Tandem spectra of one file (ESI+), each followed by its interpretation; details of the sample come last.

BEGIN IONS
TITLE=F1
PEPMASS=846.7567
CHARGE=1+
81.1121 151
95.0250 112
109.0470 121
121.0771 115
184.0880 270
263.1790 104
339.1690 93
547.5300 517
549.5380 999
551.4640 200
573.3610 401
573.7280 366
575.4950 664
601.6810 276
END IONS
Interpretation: Ion formula probably C53H100NO6+. This scan alone may not settle the call. tR 43.6 min.

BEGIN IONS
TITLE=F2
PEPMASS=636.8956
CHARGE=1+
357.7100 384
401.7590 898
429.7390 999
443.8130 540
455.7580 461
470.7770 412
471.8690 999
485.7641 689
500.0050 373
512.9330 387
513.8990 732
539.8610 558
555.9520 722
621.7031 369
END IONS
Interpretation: Reads as inorganic or metal-containing ion. Estimated probability 0.65. tR 43.6 min.

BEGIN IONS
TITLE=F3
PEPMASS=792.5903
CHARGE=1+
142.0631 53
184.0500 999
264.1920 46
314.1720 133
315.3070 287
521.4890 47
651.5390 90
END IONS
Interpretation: Ion formula probably C46H83NO7P+. tR 43.6 min.

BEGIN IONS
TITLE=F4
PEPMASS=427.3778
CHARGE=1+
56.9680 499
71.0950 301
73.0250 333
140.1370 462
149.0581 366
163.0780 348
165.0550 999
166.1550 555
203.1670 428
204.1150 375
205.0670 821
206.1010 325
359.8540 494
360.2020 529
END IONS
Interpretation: Ion formula probably C26H51O4+. Much of the strong signal is not assigned to this ion. tR 43.6 min.

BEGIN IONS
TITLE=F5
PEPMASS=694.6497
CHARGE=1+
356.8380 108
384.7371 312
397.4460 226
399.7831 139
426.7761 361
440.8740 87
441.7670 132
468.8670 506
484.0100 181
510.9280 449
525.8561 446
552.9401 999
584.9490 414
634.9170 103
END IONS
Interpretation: Ion formula probably C47H84NO2+. Much of the strong signal is not assigned to this ion. tR 43.6 min.

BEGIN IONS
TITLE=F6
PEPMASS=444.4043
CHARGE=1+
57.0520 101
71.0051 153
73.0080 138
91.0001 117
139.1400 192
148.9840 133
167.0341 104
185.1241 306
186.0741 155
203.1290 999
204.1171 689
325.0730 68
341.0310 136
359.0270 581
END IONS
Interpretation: Ion formula probably C26H54NO4+. Much of the strong signal is not assigned to this ion. tR 43.6 min.

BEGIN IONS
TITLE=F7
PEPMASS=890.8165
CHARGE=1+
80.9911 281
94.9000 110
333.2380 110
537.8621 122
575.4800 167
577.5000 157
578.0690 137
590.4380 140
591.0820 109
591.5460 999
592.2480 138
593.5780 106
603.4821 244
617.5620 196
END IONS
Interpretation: Ion formula probably C56H108NO6+. Much of the strong signal is not assigned to this ion. tR 43.6 min.

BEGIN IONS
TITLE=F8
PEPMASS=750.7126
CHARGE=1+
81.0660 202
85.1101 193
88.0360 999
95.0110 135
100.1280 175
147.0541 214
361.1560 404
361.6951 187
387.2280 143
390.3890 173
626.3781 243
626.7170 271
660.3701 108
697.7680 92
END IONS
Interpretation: Ion formula probably C51H92NO2+. Much of the strong signal is not assigned to this ion. tR 43.6 min.

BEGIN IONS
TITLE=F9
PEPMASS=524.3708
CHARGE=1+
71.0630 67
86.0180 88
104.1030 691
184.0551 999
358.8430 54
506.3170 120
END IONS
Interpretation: Ion formula probably C26H55NO7P+. This scan alone may not settle the call. Much of the strong signal is not assigned to this ion. tR 43.6 min.

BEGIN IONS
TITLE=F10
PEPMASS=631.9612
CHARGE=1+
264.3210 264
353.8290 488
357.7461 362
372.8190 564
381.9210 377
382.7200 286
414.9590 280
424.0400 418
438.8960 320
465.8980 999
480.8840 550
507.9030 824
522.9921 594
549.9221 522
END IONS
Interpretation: Reads as inorganic or metal-containing ion. Estimated probability 0.65. tR 43.6 min.

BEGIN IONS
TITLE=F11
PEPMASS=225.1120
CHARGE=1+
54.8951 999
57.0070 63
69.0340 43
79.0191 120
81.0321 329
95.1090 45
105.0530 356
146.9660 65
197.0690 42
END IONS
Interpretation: The ion is C12H17O4+. This scan alone may not settle the call. tR 43.6 min.

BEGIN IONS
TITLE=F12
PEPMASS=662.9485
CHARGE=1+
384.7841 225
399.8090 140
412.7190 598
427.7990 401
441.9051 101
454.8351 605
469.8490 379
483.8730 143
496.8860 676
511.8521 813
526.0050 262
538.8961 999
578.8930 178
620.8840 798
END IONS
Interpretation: Reads as inorganic or metal-containing ion. Estimated probability 0.65. tR 43.6 min.

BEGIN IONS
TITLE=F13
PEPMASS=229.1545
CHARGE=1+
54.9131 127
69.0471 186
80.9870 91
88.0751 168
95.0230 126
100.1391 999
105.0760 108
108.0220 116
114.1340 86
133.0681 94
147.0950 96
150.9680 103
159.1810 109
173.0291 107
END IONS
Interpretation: Ion formula probably C11H21N2O3+. This scan alone may not settle the call. tR 43.6 min.

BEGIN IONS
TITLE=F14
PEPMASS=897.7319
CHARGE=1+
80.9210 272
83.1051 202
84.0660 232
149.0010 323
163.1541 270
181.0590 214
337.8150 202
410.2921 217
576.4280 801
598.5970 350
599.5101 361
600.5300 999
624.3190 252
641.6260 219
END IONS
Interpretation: Ion formula probably C55H102KO6+. Another ion of the same compound would help confirm this. tR 43.6 min.

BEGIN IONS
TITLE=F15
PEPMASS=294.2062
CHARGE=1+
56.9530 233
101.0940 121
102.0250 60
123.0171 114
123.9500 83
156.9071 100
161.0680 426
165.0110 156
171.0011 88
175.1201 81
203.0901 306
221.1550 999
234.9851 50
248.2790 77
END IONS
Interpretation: Ion formula probably C17H28NO3+. Much of the strong signal is not assigned to this ion. tR 43.6 min.

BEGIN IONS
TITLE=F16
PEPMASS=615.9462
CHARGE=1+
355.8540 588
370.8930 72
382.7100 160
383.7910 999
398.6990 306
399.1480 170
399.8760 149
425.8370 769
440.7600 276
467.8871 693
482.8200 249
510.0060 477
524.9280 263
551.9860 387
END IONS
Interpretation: Reads as inorganic or metal-containing ion. Estimated probability 0.65. tR 43.6 min.

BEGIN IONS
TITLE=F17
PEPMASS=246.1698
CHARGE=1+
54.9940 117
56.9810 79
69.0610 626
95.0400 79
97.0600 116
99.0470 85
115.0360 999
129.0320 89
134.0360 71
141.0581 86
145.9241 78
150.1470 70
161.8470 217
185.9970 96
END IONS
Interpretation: Ion formula probably C12H24NO4+. Much of the strong signal is not assigned to this ion. tR 43.6 min.

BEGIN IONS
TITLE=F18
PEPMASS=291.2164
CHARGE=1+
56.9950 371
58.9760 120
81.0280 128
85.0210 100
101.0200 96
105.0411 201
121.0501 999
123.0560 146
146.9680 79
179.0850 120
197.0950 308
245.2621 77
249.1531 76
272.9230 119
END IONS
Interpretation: Ion formula probably C15H31O5+. tR 43.6 min.

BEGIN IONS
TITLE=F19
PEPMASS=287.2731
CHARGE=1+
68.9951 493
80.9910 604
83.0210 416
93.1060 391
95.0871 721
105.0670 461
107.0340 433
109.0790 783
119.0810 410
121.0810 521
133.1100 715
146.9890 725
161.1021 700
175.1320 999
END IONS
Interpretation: The ion is C21H35+. This scan alone may not settle the call. Much of the strong signal is not assigned to this ion. tR 43.6 min.

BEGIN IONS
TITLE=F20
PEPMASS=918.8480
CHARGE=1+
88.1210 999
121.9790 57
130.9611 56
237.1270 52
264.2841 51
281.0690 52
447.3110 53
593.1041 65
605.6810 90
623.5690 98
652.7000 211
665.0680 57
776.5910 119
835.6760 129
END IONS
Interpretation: Ion formula probably C58H112NO6+. Much of the strong signal is not assigned to this ion. tR 43.6 min.

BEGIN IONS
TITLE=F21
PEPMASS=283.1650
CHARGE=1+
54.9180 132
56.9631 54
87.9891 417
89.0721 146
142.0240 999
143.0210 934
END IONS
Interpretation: Ion formula probably C14H23N2O4+. This scan alone may not settle the call. tR 43.6 min.

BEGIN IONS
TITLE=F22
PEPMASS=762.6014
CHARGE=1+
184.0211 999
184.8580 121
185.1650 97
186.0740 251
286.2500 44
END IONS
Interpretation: Ion formula probably C42H85NO8P+. tR 43.6 min.

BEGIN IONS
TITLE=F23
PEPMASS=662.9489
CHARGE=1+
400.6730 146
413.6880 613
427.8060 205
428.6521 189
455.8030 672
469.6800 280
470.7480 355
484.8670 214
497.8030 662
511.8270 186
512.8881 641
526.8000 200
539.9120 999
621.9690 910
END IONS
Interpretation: Reads as inorganic or metal-containing ion. Estimated probability 0.65. tR 43.6 min.

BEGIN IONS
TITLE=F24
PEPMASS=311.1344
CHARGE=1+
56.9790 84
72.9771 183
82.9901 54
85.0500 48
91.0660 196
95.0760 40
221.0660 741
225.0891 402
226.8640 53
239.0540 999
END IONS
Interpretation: Reads as siloxane background ion. This scan alone may not settle the call. Estimated probability 0.93. tR 43.6 min.

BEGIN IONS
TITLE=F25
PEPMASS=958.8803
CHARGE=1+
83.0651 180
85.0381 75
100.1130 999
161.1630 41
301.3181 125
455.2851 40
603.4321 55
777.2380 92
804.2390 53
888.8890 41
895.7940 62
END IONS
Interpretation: Ion formula probably C61H116NO6+. tR 43.6 min.

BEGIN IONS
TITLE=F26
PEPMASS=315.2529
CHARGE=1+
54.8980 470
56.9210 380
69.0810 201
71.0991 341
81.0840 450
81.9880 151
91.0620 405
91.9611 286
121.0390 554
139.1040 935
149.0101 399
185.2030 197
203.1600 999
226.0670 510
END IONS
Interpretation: The ion is C18H35O4+. This scan alone may not settle the call. Much of the strong signal is not assigned to this ion. tR 43.6 min.

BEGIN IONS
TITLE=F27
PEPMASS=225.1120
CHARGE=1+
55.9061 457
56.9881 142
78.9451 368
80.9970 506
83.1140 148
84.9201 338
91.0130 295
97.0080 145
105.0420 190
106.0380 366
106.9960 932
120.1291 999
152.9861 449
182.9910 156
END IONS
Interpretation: The ion is C12H17O4+. This scan alone may not settle the call. Much of the strong signal is not assigned to this ion. tR 43.6 min.

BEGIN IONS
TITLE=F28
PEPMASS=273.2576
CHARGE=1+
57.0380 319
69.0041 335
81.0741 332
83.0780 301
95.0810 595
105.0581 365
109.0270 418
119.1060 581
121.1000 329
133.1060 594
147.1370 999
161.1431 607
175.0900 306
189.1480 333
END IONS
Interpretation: The ion is C20H33+. This scan alone may not settle the call. Much of the strong signal is not assigned to this ion. tR 43.6 min.

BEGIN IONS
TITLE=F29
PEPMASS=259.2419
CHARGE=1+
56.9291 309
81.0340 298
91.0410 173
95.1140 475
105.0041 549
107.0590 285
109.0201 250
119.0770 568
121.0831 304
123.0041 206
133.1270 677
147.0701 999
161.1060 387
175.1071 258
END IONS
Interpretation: The ion is C19H31+. This scan alone may not settle the call. Much of the strong signal is not assigned to this ion. tR 43.6 min.

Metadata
Organism: Homo sapiens
Mass spectrometer: Orbitrap Eclipse
Preparation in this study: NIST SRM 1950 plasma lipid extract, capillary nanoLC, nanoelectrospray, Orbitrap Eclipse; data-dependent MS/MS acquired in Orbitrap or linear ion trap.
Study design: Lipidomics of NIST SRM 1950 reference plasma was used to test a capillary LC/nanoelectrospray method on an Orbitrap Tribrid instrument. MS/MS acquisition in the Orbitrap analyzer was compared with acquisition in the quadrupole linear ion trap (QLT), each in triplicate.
Method: MS/MS in quadrupole linear ion trap
Material: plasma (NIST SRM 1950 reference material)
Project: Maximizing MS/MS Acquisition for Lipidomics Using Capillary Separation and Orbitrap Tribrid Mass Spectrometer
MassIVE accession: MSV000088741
